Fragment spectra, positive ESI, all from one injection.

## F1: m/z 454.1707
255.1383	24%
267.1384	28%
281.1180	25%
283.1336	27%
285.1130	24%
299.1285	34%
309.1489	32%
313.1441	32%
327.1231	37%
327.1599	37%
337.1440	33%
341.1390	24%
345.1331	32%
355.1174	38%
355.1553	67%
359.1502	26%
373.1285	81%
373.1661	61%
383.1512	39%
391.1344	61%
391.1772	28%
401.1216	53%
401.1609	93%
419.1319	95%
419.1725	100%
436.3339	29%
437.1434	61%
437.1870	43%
Likely formula C21H24O10 ([M+NH4]+, ion C21H28NO10+). Retention time: 282 s.

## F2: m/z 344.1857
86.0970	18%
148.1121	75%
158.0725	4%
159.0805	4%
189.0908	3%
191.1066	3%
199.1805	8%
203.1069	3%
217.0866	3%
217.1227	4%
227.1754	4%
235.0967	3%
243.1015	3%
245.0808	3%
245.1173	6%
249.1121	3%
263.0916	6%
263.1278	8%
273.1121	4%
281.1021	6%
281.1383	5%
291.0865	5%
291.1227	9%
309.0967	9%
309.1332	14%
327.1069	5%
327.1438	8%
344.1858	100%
Peaks explained: 263.1278 C15H19O4+, 245.1173 C15H17O3+, 217.1227 C14H17O2+, 159.0805 C11H11O+, 148.1121 C10H14N+, 86.0970 C5H12N+. Tentative composition C20H26NO4+. Confidence 0.85. Retention time: 254 s.

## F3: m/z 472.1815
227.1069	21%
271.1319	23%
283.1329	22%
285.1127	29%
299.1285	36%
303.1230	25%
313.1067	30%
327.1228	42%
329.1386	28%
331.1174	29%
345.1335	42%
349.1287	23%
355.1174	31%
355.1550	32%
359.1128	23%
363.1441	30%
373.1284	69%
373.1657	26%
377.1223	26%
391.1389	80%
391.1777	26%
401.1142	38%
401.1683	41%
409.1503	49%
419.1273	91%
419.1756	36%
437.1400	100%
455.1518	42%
Main product ions: 391.1389 C20H23O8+, 373.1284 C20H21O7+. Ion formula C21H30NO11+; adduct and structure open. Confidence 0.98. Retention time: 255 s.

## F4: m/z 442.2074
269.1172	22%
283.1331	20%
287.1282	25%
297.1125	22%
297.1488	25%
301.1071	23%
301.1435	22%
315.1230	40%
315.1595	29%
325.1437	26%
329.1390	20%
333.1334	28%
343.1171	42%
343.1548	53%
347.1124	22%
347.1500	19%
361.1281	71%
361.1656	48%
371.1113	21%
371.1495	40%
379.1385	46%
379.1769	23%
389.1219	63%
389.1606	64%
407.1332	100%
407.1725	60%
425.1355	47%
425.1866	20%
Precursor loses H2O + NH3 to 407.1725. Likely formula C21H28O9 ([M+NH4]+, ion C21H32NO9+). Confidence 0.92. Retention time: 283 s.

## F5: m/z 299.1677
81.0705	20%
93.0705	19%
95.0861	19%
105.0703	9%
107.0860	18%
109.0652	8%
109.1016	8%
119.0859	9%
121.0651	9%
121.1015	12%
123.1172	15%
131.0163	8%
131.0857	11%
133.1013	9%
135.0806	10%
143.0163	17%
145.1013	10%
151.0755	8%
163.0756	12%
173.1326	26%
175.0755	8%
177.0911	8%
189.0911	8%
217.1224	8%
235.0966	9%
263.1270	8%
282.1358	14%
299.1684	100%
Tentative composition C16H27O3S+. A better scan would help confirm this. Confidence 0.73. Retention time: 275 s.

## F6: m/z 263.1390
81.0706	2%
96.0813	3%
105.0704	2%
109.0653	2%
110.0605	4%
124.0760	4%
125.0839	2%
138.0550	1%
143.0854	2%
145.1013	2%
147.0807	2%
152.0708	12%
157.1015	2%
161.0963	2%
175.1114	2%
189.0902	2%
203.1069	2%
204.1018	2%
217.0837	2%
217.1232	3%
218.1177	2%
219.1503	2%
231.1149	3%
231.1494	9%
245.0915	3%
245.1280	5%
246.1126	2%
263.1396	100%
Precursor loses NH3 to 246.1126, CO2 to 219.1503, CH3NO to 218.1177. Tentative composition C14H19N2O3+. A better scan would help confirm this. Confidence 0.82. Retention time: 276 s.
Possible structures for C14H18N2O3 [M+H]+ (probability): Reposal, CCC1(C2=CC3CCC(C2)C3)C(=O)NC(=O)NC1=O (0.12) | not listed (0.88)

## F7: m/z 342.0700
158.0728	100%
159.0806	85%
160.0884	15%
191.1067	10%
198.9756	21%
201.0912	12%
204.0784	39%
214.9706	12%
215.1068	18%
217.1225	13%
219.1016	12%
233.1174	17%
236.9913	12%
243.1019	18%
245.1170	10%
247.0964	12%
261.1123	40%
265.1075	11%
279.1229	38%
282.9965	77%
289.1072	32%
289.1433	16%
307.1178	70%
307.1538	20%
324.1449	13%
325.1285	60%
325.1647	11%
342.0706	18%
Probably not a sample metabolite as such: calcium adduct ion, CaC9H20NO10+. Confidence 0.63. Retention time: 266 s.

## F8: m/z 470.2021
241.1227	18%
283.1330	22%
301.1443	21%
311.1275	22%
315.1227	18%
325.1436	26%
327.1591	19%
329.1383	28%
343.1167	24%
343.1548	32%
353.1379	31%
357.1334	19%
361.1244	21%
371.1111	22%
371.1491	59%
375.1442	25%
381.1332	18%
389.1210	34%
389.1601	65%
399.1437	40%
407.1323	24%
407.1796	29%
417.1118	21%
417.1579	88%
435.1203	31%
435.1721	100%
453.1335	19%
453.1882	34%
Main product ions: 389.1601 C21H25O7+, 371.1491 C21H23O6+, 343.1548 C20H23O5+. Ion formula C22H32NO10+; adduct and structure open. Retention time: 276 s.

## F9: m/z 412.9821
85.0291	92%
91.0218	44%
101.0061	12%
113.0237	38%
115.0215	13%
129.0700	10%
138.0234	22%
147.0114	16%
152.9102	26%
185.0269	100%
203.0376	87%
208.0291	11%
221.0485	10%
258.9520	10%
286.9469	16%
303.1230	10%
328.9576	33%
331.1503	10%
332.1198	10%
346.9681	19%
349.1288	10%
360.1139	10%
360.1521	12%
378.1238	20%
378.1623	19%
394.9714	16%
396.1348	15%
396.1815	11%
Reads as metal adduct ion. Confidence 0.55. Retention time: 270 s.

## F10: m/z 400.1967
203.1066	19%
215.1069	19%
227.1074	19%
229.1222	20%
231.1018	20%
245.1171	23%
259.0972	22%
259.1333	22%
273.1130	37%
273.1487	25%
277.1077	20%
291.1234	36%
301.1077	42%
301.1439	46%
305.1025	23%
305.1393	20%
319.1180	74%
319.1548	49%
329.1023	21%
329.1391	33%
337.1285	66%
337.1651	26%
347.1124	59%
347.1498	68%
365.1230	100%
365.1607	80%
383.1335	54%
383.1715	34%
Precursor loses NH3 to 383.1715, H2O + NH3 to 365.1607. Likely formula C19H26O8 ([M+NH4]+, ion C19H30NO8+). Confidence 0.94. Retention time: 274 s.

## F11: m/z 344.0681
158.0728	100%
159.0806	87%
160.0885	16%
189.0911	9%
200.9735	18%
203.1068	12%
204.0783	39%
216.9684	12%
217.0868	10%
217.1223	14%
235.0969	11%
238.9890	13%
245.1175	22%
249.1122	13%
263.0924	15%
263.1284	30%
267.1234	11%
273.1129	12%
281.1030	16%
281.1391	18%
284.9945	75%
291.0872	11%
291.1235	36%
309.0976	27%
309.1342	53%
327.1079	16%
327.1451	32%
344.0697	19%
Probably not a sample metabolite as such: calcium adduct ion, CaC9H22NO8S+. Confidence 0.66. Retention time: 266 s.

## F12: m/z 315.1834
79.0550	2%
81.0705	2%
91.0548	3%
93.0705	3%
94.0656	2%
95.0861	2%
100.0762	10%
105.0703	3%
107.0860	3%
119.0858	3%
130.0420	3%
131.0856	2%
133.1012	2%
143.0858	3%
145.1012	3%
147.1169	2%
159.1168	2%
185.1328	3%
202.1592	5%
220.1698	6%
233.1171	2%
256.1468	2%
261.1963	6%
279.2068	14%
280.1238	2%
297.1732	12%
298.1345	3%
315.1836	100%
Precursor loses H2O to 297.1732, HCl to 279.2068. By mass alone: 143.0858 C11H11+, 119.0858 C9H11+, 100.0762 C5H10NO+. Tentative formulas, best first: C16H28ClN2O2+ 0.17. Retention time: 259 s.

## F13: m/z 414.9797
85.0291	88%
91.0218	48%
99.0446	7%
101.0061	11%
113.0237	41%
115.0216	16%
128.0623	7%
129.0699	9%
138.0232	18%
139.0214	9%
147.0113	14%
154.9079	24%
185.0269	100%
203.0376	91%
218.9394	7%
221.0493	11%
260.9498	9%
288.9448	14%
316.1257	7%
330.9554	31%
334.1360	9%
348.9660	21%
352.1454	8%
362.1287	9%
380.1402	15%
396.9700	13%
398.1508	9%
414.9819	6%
Precursor loses H2O to 396.9700. By mass alone: 129.0699 C10H9+, 113.0237 C5H5O3+, 85.0291 C4H5O2+. Retention time: 272 s.

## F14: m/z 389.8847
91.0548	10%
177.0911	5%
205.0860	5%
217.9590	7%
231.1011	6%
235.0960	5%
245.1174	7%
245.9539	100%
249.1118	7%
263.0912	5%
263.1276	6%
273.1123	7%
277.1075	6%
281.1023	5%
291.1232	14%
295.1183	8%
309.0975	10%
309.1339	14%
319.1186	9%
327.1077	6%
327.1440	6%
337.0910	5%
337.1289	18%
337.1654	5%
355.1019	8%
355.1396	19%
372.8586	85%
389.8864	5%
Precursor loses NH3 to 372.8586. By mass alone: 91.0548 C7H7+. Retention time: 260 s.

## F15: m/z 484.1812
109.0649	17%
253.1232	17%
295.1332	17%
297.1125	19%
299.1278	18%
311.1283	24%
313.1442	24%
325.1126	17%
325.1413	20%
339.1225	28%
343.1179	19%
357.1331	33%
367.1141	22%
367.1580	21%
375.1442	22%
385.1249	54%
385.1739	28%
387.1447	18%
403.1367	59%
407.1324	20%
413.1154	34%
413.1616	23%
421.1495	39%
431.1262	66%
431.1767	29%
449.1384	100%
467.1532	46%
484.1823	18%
Ion formula C22H30NO11+; adduct and structure open. Retention time: 249 s.

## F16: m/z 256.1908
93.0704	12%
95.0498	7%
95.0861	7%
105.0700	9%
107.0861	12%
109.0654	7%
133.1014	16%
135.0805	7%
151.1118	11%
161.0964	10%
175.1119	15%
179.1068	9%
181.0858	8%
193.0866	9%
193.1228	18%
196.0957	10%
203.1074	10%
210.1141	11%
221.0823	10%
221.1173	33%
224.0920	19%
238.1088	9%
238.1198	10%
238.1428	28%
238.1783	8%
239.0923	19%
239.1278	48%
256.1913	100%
Ion formula C14H26NO3+; adduct and structure open. A better scan would help confirm this. Retention time: 284 s.

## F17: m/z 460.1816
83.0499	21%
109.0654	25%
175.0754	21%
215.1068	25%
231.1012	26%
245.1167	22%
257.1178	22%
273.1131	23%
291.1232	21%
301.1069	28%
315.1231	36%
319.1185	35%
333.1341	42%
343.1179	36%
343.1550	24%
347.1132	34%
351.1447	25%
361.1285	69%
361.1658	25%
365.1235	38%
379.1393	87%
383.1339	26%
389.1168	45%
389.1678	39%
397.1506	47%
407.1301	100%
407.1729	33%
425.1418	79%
Fragments: 397.1506 C19H25O9+, 379.1393 C19H23O8+, 361.1285 C19H21O7+. Likely formula C20H26O11 ([M+NH4]+, ion C20H30NO11+). Confidence 0.93. Retention time: 258 s.

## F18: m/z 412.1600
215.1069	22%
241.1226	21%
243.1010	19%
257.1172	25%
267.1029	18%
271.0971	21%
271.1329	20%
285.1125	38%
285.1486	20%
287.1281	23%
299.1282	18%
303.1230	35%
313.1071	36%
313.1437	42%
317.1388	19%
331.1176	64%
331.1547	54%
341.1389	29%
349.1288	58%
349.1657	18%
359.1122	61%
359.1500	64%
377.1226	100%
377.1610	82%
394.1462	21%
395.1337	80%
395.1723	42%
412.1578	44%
Precursor loses NH3 to 395.1337. Likely formula C19H22O9 ([M+NH4]+, ion C19H26NO9+). Confidence 0.92. Retention time: 258 s.

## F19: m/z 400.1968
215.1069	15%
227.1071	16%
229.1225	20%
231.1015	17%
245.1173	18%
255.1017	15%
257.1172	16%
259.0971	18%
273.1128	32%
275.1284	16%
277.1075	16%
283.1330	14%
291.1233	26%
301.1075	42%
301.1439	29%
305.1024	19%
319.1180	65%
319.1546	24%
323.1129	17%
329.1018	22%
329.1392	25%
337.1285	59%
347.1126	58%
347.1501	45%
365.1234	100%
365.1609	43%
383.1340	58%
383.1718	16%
Precursor loses NH3 to 383.1718, H2O + NH3 to 365.1609. Likely formula C19H26O8 ([M+NH4]+, ion C19H30NO8+). Confidence 0.95. Retention time: 253 s.

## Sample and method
Source given for the study: environmental samples
Instrument: Q Exactive
Preparation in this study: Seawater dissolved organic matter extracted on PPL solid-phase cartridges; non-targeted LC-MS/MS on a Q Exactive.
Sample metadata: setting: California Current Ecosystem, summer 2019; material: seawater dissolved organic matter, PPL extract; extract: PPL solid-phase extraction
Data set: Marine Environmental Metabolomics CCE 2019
